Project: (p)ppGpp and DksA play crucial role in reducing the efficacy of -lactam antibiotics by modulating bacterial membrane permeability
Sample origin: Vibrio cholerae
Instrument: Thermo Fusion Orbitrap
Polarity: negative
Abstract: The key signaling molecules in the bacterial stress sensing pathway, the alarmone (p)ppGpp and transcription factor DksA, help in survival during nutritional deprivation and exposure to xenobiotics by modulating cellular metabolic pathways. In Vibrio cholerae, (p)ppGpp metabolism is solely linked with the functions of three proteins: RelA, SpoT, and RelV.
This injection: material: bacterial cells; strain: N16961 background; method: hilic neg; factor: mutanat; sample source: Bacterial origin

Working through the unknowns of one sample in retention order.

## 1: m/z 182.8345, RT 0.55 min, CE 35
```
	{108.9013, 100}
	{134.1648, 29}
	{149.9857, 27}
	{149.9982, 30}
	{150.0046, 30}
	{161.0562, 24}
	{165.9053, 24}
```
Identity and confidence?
Likely inorganic or metal-containing ion. A better scan would help confirm this. Estimated probability 0.78.

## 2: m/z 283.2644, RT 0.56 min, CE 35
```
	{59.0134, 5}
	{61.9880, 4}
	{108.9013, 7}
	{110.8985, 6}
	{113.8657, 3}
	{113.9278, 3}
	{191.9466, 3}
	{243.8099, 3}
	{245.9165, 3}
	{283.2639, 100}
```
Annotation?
Ion formula probably C18H35O2-.

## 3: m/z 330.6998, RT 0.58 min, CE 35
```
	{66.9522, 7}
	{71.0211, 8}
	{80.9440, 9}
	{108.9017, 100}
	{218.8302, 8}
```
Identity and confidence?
Likely inorganic or metal-containing ion. Estimated probability 0.65.

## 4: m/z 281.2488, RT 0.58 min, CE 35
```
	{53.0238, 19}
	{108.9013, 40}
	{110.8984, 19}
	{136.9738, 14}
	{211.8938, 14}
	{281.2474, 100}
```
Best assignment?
Ion formula probably C18H33O2-. A better scan would help confirm this. Much of the strong signal is not assigned to this ion.

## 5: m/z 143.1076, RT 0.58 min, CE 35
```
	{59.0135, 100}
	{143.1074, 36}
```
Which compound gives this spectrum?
Ion C8H15O2-, likely [M-H]- of C8H16O2; structure open. Estimated probability 0.76.
Annotated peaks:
- m/z 59.0135 C2H3O2- (loss of C6H12)
- m/z 143.1074 C8H15O2- precursor
Candidates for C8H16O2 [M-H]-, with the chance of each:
- Hexyl acetate, CCCCCCOC(C)=O (0.25)
- other (0.75)

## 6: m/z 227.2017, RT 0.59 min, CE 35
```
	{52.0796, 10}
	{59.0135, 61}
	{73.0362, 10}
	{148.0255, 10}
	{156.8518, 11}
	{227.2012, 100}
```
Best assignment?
Ion C14H27O2-, likely [M-H]- of C14H28O2; structure open. Estimated probability 0.75.
Annotated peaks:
- m/z 59.0135 C2H3O2-
- m/z 227.2012 C14H27O2- precursor
Candidates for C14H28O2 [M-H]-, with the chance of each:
- Dodecyl acetate, CCCCCCCCCCCCOC(C)=O (0.19)
- other (0.81)

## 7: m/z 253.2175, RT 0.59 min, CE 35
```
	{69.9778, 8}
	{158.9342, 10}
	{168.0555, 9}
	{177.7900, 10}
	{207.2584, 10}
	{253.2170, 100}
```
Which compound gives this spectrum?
Ion formula probably C16H29O2-.

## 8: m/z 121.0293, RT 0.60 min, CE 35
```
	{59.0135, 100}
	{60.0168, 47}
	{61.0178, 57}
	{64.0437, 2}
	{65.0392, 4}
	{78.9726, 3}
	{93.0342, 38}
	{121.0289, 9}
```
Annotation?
Ion C7H5O2-, likely [M-H]- of C7H6O2; structure open.

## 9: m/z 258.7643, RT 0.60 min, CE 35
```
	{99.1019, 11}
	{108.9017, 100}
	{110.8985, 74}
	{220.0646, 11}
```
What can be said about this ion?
Likely inorganic or metal-containing ion. Estimated probability 0.65.

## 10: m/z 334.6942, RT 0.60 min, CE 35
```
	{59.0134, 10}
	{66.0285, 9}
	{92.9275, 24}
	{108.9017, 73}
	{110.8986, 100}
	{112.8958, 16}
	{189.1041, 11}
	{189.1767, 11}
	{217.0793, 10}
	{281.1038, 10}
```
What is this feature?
Likely inorganic or metal-containing ion. Estimated probability 0.80.

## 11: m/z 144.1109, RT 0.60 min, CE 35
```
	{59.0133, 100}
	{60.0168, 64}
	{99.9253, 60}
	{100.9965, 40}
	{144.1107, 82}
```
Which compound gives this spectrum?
The ion is C8H15O2-. What was isolated is the M+1 isotope of that ion.

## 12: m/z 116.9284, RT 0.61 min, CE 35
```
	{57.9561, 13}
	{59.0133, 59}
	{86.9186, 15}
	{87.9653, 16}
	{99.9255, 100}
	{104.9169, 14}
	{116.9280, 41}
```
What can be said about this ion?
Likely inorganic or metal-containing ion. Estimated probability 0.65.

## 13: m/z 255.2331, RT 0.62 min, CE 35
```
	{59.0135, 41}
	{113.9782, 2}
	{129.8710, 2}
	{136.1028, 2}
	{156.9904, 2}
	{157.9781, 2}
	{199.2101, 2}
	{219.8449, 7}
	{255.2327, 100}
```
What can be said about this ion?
[M-H]- of C16H32O2; a weak lead is Palmitic acid, CCCCCCCCCCCCCCCC(=O)O or something close to it. Estimated probability 0.53.
Annotated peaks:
- m/z 59.0135 C2H3O2-
- m/z 255.2327 C16H31O2- precursor
Candidates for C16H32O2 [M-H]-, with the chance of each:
- Palmitic acid, CCCCCCCCCCCCCCCC(=O)O (0.27)
- other (0.73)

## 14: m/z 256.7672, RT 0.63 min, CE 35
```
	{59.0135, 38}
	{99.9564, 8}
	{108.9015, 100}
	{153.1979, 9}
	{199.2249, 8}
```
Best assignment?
Likely inorganic or metal-containing ion. A better scan would help confirm this. Estimated probability 0.78. The spectrum may be mixed.

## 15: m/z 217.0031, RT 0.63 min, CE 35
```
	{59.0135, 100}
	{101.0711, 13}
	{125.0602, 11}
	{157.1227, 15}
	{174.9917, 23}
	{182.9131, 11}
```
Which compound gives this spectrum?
Losses from the precursor: C2H2O to 174.9917. Formula: undetermined. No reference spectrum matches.

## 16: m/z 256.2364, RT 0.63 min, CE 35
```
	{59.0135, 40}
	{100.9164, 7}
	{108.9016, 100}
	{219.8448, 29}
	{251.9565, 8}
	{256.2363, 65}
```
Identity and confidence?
The ion is C16H31O2-. What was isolated is the M+1 isotope of that ion. The spectrum may be mixed.

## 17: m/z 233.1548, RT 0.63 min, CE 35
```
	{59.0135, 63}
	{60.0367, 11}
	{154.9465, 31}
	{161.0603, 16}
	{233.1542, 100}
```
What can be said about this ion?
Ion C15H21O2-, likely [M-H]- of C15H22O2; structure open. Estimated probability 0.82.
Annotated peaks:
- m/z 59.0135 C2H3O2-
- m/z 161.0603 C10H9O2- (loss of C5H12)
- m/z 233.1542 C15H21O2- precursor

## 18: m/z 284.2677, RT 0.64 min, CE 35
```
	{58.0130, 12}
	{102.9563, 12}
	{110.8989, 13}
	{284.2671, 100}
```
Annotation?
Ion formula probably C18H35O2-. What was isolated is the M+1 isotope of that ion.

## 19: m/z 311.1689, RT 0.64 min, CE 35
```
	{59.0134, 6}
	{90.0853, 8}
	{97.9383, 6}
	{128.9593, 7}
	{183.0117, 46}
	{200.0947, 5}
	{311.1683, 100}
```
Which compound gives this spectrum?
Ion C17H27O3S-, likely [M-H]- of C17H28O3S; structure open. A better scan would help confirm this. Estimated probability 0.79.
Annotated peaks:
- m/z 59.0134 C2H3O2-
- m/z 183.0117 C8H7O3S-
- m/z 311.1683 C17H27O3S- precursor
Candidates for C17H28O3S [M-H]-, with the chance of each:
- 4-undecan-3-ylbenzenesulfonic acid, CCCCCCCCC(CC)c1ccc(S(=O)(=O)O)cc1 (0.15)
- 4-undecylbenzenesulfonic acid, CCCCCCCCCCCc1ccc(S(=O)(=O)O)cc1 (0.07)
- C11-LAS, CCCCCCC(CCCC)c1ccc(S(=O)(=O)O)cc1 (0.04)
- 4-undecan-2-ylbenzenesulfonic acid, CCCCCCCCCC(C)c1ccc(S(=O)(=O)O)cc1 (0.03)
- other (0.71)

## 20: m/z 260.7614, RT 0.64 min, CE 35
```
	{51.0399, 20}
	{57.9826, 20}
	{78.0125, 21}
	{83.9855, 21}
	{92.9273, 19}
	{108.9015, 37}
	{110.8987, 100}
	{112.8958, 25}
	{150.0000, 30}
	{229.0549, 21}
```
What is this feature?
Likely inorganic or metal-containing ion. Estimated probability 0.80.

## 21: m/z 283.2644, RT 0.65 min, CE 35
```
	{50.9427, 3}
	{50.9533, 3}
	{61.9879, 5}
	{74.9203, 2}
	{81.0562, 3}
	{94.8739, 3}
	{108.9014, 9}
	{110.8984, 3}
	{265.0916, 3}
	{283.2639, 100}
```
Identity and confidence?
Ion formula probably C18H35O2-.

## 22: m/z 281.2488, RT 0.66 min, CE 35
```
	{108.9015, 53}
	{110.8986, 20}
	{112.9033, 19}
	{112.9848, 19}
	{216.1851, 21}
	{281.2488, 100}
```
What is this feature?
Ion formula probably C18H33O2-. Much of the strong signal is not assigned to this ion.

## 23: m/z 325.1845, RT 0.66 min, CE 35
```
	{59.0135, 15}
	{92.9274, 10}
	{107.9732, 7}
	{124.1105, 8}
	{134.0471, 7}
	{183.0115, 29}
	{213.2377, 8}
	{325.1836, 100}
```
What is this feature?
[M-H]- of C18H30O3S; a weak lead is Dodecylbenzenesulfonic acid, CCCCCCCCCCCCc1ccc(S(=O)(=O)O)cc1 or something close to it. A better scan would help confirm this. Estimated probability 0.61.
Annotated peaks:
- m/z 59.0135 C2H3O2-
- m/z 183.0115 C8H7O3S-
- m/z 325.1836 C18H29O3S- precursor
Candidates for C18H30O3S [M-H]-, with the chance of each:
- Dodecylbenzenesulfonic acid, CCCCCCCCCCCCc1ccc(S(=O)(=O)O)cc1 (0.34)
- 4-dodecan-3-ylbenzenesulfonic acid, CCCCCCCCCC(CC)c1ccc(S(=O)(=O)O)cc1 (0.04)
- other (0.62)

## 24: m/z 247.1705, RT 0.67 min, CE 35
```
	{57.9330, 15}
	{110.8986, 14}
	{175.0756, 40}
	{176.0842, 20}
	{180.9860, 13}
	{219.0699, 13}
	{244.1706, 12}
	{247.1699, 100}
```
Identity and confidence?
The ion is C16H23O2-. A better scan would help confirm this.

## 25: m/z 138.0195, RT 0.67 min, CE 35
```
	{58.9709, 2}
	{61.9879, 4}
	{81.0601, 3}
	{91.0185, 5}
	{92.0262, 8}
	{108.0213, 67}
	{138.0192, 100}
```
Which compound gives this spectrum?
Ion C6H4NO3-, likely [M-H]- of C6H5NO3; structure open.

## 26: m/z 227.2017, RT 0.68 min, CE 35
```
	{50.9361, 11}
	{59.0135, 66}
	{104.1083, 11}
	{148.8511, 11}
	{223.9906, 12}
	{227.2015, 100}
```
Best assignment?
Ion C14H27O2-, likely [M-H]- of C14H28O2; structure open. Estimated probability 0.81.
Annotated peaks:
- m/z 59.0135 C2H3O2-
- m/z 227.2015 C14H27O2- precursor
Candidates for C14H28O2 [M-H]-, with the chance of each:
- Dodecyl acetate, CCCCCCCCCCCCOC(C)=O (0.25)
- other (0.75)

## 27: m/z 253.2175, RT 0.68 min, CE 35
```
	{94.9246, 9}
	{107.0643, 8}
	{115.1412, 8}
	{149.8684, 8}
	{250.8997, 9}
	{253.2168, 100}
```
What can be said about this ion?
Ion formula probably C16H29O2-. A better scan would help confirm this.

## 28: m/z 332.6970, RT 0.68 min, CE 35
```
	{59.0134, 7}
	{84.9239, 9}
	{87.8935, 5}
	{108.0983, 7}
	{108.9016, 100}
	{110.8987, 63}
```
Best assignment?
Likely inorganic or metal-containing ion. A better scan would help confirm this. Estimated probability 0.78.

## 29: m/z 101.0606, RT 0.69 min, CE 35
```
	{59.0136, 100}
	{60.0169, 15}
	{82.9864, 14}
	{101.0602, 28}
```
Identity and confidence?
Ion formula probably C5H9O2-. Estimated probability 0.72.
Annotated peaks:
- m/z 59.0136 C2H3O2- (loss of C3H6)
- m/z 101.0602 C5H9O2- precursor

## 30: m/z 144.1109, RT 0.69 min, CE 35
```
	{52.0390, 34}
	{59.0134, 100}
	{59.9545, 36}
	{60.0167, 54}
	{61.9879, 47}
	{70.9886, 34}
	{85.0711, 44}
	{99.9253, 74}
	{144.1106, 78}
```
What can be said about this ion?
The ion is C8H15O2-. What was isolated is the M+1 isotope of that ion.
